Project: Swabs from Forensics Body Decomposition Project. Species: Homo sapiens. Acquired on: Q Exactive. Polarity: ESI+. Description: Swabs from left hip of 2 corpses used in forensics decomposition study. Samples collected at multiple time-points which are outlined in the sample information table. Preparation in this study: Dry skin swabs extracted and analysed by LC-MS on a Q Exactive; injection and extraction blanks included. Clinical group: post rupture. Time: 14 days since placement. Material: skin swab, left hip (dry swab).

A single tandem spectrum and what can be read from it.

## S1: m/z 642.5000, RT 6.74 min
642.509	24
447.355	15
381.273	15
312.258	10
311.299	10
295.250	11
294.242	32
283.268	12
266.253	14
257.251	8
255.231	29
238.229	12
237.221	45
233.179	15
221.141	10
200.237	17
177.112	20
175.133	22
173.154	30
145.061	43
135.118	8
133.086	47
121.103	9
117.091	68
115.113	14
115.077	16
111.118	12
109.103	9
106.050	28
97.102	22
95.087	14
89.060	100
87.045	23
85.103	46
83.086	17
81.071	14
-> Fragments with one fitting formula: 145.061 C5H9N2O3+, 106.050 C3H8NO3+, 97.102 C7H13+, 89.060 C4H9O2+, 87.045 C4H7O2+, 83.086 C6H11+.
